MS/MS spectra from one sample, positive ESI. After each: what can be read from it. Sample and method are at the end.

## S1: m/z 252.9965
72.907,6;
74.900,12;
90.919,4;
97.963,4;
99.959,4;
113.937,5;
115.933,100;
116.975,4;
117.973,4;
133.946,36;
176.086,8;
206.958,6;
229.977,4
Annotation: Likely inorganic or metal-containing ion. Estimated probability 0.80. Elutes at 17 s.

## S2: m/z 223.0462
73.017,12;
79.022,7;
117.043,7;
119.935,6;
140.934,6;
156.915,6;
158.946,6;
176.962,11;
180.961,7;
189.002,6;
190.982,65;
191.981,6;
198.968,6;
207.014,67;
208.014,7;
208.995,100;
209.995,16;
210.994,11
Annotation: Likely inorganic or metal-containing ion. This scan alone may not settle the call. Estimated probability 0.73. Elutes at 183 s.

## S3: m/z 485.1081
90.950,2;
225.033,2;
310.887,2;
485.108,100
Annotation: Ion formula probably C22H22NaO11+. Elutes at 384 s.

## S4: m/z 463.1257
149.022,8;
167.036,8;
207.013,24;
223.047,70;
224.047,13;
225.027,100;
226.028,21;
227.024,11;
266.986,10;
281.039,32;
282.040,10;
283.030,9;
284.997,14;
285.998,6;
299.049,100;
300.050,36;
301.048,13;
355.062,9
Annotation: Ion formula probably C22H23O11+. Another ion of the same compound would help confirm this. Some main peaks are unassigned, so the spectrum may be mixed. Elutes at 385 s.

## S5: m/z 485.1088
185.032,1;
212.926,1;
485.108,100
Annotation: Ion formula probably C22H22NaO11+. This scan alone may not settle the call. Elutes at 386 s.

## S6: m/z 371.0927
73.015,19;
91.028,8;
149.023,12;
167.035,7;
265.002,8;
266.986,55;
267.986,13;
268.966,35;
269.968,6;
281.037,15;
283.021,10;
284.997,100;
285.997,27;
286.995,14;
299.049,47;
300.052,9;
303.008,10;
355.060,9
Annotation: Reads as iron adduct ion (FeC14H23N2O6+). This scan alone may not settle the call. Estimated probability 0.71. Elutes at 431 s.

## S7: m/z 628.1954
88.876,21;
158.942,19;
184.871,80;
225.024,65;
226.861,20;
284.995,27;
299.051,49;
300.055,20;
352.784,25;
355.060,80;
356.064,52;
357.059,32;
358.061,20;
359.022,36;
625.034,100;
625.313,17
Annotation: Ion formula probably C27H34NO16+. Another ion of the same compound would help confirm this. Elutes at 470 s.

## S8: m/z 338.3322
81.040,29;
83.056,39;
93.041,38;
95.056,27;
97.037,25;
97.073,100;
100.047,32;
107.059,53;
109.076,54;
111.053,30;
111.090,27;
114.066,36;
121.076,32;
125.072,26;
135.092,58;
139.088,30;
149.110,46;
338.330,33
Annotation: Formula: undetermined. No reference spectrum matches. Elutes at 482 s.

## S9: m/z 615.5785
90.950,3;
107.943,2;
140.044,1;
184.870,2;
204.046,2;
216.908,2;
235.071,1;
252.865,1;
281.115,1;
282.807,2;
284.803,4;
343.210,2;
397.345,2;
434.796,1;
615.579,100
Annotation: Likely inorganic or metal-containing ion. This scan alone may not settle the call. Estimated probability 0.78. Elutes at 551 s.

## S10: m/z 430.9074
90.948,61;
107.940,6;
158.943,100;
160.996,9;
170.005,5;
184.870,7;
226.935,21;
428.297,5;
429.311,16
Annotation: Likely inorganic or metal-containing ion. Estimated probability 0.80. Elutes at 584 s.

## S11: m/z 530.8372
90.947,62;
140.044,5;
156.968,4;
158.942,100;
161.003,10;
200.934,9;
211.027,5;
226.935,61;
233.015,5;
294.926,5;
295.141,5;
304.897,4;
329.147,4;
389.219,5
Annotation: Likely inorganic or metal-containing ion. Estimated probability 0.80. Elutes at 584 s.

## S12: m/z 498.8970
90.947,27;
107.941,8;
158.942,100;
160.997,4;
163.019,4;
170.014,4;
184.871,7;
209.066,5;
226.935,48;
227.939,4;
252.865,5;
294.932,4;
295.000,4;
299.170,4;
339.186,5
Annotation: Likely inorganic or metal-containing ion. Estimated probability 0.80. Elutes at 590 s.

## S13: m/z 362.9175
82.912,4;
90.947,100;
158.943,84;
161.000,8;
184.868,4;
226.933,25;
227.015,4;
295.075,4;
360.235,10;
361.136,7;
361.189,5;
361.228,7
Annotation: Likely inorganic or metal-containing ion. Estimated probability 0.80. Elutes at 593 s.

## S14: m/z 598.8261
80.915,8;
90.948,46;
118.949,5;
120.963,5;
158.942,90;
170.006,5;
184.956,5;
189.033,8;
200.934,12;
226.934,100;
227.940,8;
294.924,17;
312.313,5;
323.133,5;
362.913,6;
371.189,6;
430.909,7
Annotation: Likely inorganic or metal-containing ion. Estimated probability 0.80. Elutes at 596 s.

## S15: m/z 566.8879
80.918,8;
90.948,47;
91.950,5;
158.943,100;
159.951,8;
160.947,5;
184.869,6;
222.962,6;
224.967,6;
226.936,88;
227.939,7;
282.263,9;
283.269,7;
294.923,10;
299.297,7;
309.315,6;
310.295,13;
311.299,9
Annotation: Likely inorganic or metal-containing ion. Estimated probability 0.80. Elutes at 597 s.

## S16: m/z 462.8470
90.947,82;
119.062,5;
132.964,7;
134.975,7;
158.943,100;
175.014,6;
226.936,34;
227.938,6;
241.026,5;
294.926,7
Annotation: Likely inorganic or metal-containing ion. Estimated probability 0.80. Elutes at 602 s.

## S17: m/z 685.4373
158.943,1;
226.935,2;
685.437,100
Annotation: Ion formula C42H63NaO4P+; adduct and structure open. Another ion of the same compound would help confirm this. Elutes at 607 s.

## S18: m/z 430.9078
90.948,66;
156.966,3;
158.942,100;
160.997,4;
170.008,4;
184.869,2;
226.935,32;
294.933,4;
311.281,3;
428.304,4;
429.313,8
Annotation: Likely inorganic or metal-containing ion. Estimated probability 0.80. Elutes at 609 s.

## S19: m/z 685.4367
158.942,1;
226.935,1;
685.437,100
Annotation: Ion formula C42H63NaO4P+; adduct and structure open. Another ion of the same compound would help confirm this. Elutes at 609 s.

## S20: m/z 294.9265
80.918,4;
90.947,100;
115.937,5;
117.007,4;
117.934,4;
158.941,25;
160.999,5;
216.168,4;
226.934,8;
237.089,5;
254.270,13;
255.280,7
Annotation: Likely inorganic or metal-containing ion. Estimated probability 0.80. Elutes at 610 s.

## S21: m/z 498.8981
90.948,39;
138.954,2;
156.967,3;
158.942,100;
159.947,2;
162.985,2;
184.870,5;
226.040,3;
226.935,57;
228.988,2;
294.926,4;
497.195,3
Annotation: Likely inorganic or metal-containing ion. Estimated probability 0.80. Elutes at 621 s.

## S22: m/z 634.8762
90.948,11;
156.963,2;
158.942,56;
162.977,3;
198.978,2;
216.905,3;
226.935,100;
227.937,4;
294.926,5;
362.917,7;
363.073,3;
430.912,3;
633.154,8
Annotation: Likely inorganic or metal-containing ion. Estimated probability 0.80. Elutes at 623 s.

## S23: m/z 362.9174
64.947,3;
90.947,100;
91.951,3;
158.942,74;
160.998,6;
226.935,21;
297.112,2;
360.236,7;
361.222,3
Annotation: Likely inorganic or metal-containing ion. Estimated probability 0.80. Elutes at 632 s.

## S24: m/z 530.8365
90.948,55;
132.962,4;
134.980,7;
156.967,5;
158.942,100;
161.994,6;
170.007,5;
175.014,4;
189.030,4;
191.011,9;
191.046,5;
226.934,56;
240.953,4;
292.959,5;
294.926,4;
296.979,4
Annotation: Likely inorganic or metal-containing ion. Estimated probability 0.80. Elutes at 633 s.

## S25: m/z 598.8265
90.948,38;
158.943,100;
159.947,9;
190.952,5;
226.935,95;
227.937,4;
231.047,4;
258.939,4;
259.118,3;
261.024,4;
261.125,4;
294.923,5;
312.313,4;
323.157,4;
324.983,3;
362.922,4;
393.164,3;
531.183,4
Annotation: Likely inorganic or metal-containing ion. Estimated probability 0.80. Elutes at 637 s.

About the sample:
Organism listed for the study: Rivulariaceae
Instrument: maXis
Method: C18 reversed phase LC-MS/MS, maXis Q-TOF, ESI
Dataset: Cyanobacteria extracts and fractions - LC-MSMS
Tags: Rivulariaceae, Cyanobacteria
MassIVE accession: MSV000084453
